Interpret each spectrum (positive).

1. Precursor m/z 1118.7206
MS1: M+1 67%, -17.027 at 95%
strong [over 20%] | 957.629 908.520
Best ion formula, uncertain: C60H96N9O11+. Another ion of the same compound would help confirm this. Estimated probability 0.80. RT 13.3 min. Energy setting: 35.

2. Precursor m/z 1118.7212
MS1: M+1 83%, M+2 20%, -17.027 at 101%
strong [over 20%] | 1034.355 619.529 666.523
Best ion formula, uncertain: C60H96N9O11+. Another ion of the same compound would help confirm this. Estimated probability 0.73. RT 13.3 min. Energy setting: 35.

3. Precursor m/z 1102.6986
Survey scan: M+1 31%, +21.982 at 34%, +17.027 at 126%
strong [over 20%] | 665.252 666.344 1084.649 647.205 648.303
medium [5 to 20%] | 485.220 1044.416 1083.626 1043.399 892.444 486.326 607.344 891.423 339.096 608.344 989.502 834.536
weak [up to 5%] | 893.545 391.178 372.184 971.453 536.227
[M+H]+ of C60H92N8O11; a weak lead is Aureobasidin A, CCC(C)C1NC(=O)C2CCCN2C(=O)C(Cc2ccccc2)N(C)C(=O)C(Cc2ccccc2)NC(=O)C(C(C)C)N(C)C(=O)C(C(C)CC)OC(=O)C(C(C)(C)O)N(C)C(=O)C(CC(C)C)NC(=O)C(C(C)C)N(C)C1=O or something close to it. What was isolated is the M+1 isotope of that ion. Estimated probability 0.52. RT 13.4 min. Energy setting: 35.

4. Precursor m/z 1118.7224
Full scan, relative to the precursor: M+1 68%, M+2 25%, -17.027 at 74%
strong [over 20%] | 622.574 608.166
Best ion formula, uncertain: C60H96N9O11+. Another ion of the same compound would help confirm this. Estimated probability 0.75. RT 13.4 min. Energy setting: 35.

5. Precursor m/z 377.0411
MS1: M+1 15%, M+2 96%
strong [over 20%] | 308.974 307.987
Likely inorganic or metal-containing ion. A better scan would help confirm this. Estimated probability 0.78. RT 13.4 min. Energy setting: 35.

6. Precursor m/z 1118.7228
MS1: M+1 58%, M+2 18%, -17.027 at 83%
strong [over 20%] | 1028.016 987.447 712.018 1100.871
Best ion formula, uncertain: C60H96N9O11+. Another ion of the same compound would help confirm this. Some main peaks are unassigned, so the spectrum may be mixed. RT 13.4 min. Energy setting: 35.

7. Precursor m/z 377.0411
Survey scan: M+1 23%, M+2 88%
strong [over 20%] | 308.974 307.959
Likely inorganic or metal-containing ion. A better scan would help confirm this. Estimated probability 0.78. RT 13.5 min. Energy setting: 35.

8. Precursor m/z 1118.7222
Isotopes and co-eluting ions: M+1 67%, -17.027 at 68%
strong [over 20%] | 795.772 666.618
Best ion formula, uncertain: C60H96N9O11+. Another ion of the same compound would help confirm this. Some main peaks are unassigned, so the spectrum may be mixed. RT 13.5 min. Energy setting: 35.

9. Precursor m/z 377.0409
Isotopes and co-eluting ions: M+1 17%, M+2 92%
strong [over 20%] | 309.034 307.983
Likely inorganic or metal-containing ion. A better scan would help confirm this. Estimated probability 0.78. RT 13.5 min. Energy setting: 35.

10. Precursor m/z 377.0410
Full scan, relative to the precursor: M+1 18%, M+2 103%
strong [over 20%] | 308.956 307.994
Likely inorganic or metal-containing ion. A better scan would help confirm this. Estimated probability 0.78. RT 13.5 min. Energy setting: 35.

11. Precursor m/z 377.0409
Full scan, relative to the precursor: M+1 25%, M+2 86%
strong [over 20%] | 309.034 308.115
Likely inorganic or metal-containing ion. A better scan would help confirm this. Estimated probability 0.78. RT 13.6 min. Energy setting: 35.

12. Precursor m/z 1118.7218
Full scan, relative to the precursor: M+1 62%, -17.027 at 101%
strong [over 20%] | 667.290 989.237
Best ion formula, uncertain: C60H96N9O11+. Another ion of the same compound would help confirm this. Estimated probability 0.78. RT 13.6 min. Energy setting: 35.

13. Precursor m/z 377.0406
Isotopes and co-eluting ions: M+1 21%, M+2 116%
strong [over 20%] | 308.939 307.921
Likely inorganic or metal-containing ion. A better scan would help confirm this. Estimated probability 0.78. RT 13.6 min. Energy setting: 35.

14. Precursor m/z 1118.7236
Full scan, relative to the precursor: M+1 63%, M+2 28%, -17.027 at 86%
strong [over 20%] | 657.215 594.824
Best ion formula, uncertain: C60H96N9O11+. Another ion of the same compound would help confirm this. Estimated probability 0.79. RT 13.6 min. Energy setting: 35.

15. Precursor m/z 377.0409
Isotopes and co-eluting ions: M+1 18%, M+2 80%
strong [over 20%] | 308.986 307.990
Likely inorganic or metal-containing ion. A better scan would help confirm this. Estimated probability 0.78. RT 13.6 min. Energy setting: 35.

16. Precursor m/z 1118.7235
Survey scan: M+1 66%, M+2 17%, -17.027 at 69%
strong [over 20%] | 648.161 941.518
Best ion formula, uncertain: C60H96N9O11+. Another ion of the same compound would help confirm this. Some main peaks are unassigned, so the spectrum may be mixed. RT 13.7 min. Energy setting: 35.

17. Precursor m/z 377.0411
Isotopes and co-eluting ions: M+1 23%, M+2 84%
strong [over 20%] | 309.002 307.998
Likely inorganic or metal-containing ion. A better scan would help confirm this. Estimated probability 0.78. RT 13.7 min. Energy setting: 35.

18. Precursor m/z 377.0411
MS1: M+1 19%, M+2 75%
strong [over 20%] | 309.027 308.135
Likely inorganic or metal-containing ion. A better scan would help confirm this. Estimated probability 0.78. RT 13.7 min. Energy setting: 35.

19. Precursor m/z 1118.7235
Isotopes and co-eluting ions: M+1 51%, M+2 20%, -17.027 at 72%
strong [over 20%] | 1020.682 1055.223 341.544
Best ion formula, uncertain: C60H96N9O11+. Another ion of the same compound would help confirm this. Estimated probability 0.80. RT 13.7 min. Energy setting: 35.

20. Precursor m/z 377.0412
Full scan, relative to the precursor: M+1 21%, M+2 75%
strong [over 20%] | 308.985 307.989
Likely inorganic or metal-containing ion. A better scan would help confirm this. Estimated probability 0.78. RT 13.7 min. Energy setting: 35.

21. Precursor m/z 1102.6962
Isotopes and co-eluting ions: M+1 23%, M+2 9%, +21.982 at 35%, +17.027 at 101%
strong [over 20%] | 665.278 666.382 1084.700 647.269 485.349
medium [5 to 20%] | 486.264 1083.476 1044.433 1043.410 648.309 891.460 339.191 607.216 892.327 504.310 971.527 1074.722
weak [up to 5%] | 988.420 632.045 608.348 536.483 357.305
[M+H]+ of C60H92N8O11; a weak lead is Aureobasidin A, CCC(C)C1NC(=O)C2CCCN2C(=O)C(Cc2ccccc2)N(C)C(=O)C(Cc2ccccc2)NC(=O)C(C(C)C)N(C)C(=O)C(C(C)CC)OC(=O)C(C(C)(C)O)N(C)C(=O)C(CC(C)C)NC(=O)C(C(C)C)N(C)C1=O or something close to it. What was isolated is the M+1 isotope of that ion. Estimated probability 0.52. RT 13.8 min. Energy setting: 35.

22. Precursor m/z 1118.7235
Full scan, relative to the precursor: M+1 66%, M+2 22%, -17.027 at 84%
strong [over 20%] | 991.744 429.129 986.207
Best ion formula, uncertain: C60H96N9O11+. Another ion of the same compound would help confirm this. Estimated probability 0.68. RT 13.8 min. Energy setting: 35.

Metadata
Study organism: Brassica oleracea var. capitata
Mass spectrometer: LTQ-FT (Thermo Fisher Scientific)
Run details: tissue: leaf; organism: Brassica oleracea var. capitata; cultivar: Kanroku
Data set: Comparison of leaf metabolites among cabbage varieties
